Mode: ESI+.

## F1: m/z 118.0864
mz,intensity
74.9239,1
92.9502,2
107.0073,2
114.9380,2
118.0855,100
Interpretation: Tentative composition C5H12NO2+. It comes off at 12.6 min.

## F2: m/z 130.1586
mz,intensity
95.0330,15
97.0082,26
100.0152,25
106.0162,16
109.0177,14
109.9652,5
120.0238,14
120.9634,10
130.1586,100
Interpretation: Tentative composition C8H20N+. A better scan would help confirm this. It comes off at 12.6 min.

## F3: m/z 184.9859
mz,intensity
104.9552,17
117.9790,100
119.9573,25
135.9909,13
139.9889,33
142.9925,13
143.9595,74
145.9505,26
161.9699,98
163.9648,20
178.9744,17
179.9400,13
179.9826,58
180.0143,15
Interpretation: Reads as inorganic or metal-containing ion. A better scan would help confirm this. It comes off at 12.6 min.

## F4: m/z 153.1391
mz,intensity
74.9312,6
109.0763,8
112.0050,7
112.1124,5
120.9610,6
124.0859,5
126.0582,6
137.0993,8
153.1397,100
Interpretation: Tentative composition C9H17N2+. It comes off at 12.6 min.

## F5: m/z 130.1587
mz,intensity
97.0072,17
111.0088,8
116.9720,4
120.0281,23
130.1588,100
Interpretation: Tentative composition C8H20N+. A better scan would help confirm this. It comes off at 12.6 min.

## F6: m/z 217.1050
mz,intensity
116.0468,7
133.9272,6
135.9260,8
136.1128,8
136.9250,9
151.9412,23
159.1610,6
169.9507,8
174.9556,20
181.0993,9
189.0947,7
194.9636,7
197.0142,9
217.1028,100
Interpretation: Not annotated. It comes off at 12.6 min.

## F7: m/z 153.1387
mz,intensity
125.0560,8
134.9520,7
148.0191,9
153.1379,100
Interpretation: Tentative composition C9H17N2+. It comes off at 12.6 min.

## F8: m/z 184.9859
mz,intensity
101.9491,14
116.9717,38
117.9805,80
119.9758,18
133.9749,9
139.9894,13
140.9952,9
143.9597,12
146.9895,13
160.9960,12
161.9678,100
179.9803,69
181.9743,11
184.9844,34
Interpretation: Reads as inorganic or metal-containing ion. It comes off at 12.7 min.

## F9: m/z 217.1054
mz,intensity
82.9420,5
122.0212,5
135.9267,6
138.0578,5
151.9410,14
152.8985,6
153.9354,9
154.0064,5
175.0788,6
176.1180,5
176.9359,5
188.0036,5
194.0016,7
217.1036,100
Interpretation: Reads as inorganic or metal-containing ion. A better scan would help confirm this. It comes off at 12.7 min.

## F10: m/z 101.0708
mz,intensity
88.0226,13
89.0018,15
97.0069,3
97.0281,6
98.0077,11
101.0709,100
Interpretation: The ion is C4H9N2O+. A better scan would help confirm this. It comes off at 12.8 min.

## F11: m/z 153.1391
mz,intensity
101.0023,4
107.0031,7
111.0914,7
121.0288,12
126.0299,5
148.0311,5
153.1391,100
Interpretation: Tentative composition C9H17N2+. It comes off at 12.8 min.

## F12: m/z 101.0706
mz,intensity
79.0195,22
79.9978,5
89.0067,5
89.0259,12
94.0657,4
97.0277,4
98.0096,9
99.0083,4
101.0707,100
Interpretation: The ion is C4H9N2O+. A better scan would help confirm this. It comes off at 12.8 min.

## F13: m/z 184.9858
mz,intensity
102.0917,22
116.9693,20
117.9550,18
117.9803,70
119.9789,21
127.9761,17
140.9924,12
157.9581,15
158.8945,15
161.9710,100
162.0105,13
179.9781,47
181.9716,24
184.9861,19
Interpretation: Reads as inorganic or metal-containing ion. It comes off at 12.9 min.

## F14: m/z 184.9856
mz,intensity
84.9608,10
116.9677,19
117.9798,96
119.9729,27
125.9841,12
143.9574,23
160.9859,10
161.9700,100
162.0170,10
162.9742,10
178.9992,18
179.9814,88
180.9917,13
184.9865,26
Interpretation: Reads as inorganic or metal-containing ion. It comes off at 12.9 min.

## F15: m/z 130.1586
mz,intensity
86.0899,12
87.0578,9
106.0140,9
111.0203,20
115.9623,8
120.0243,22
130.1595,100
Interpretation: Tentative composition C8H20N+. It comes off at 12.9 min.

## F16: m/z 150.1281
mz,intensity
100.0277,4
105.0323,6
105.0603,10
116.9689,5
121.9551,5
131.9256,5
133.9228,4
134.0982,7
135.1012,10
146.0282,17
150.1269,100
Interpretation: Tentative composition C10H16N+. It comes off at 12.9 min.

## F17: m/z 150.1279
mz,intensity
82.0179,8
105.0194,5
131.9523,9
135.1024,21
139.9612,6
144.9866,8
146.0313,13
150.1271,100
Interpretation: Tentative composition C10H16N+. It comes off at 12.9 min.

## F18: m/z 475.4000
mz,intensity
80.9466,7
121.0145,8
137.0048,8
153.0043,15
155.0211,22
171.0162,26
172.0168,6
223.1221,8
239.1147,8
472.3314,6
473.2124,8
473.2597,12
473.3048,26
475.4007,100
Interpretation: No annotation. It comes off at 13.0 min.

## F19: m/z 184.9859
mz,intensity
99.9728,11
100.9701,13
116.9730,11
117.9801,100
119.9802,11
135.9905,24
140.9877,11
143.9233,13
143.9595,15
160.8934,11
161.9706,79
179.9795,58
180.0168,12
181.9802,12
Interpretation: Reads as inorganic or metal-containing ion. It comes off at 13.0 min.

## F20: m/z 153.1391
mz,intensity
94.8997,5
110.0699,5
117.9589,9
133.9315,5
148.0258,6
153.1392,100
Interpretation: Tentative composition C9H17N2+. A better scan would help confirm this. It comes off at 13.0 min.

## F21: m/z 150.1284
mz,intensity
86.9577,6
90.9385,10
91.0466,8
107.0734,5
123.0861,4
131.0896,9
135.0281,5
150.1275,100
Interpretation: Tentative composition C10H16N+. A better scan would help confirm this. It comes off at 13.0 min.

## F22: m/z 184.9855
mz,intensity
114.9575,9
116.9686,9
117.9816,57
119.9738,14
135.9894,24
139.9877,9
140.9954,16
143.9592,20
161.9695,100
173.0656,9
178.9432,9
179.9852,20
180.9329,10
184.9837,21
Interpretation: Reads as inorganic or metal-containing ion. It comes off at 13.0 min.

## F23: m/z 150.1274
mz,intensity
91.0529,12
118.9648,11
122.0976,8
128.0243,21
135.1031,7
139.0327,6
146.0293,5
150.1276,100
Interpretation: Tentative composition C10H16N+. A better scan would help confirm this. It comes off at 13.1 min.

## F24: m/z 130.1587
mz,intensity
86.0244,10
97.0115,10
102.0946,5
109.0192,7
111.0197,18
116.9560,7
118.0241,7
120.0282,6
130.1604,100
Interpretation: Tentative composition C8H20N+. It comes off at 13.1 min.

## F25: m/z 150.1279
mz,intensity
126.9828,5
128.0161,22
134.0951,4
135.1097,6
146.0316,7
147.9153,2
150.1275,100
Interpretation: Tentative composition C10H16N+. It comes off at 13.1 min.

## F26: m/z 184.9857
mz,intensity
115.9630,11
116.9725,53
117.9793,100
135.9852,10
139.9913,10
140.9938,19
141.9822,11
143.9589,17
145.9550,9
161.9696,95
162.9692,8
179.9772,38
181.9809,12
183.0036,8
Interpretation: Reads as inorganic or metal-containing ion. It comes off at 13.1 min.

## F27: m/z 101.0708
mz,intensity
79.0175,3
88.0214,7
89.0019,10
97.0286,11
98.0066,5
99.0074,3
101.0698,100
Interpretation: C4H9N2O+; most likely C4H8N2O as [M+H]+. No structure assigned. It comes off at 13.2 min.

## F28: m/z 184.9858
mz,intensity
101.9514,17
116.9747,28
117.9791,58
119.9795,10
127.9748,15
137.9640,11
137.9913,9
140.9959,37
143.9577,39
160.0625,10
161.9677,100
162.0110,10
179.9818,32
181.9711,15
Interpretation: Reads as inorganic or metal-containing ion. It comes off at 13.2 min.

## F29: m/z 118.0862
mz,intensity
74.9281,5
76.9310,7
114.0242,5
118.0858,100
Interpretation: Tentative composition C5H12NO2+. It comes off at 13.2 min.

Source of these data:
Mass spectrometer: maXis
This injection: run type: blank
Dataset: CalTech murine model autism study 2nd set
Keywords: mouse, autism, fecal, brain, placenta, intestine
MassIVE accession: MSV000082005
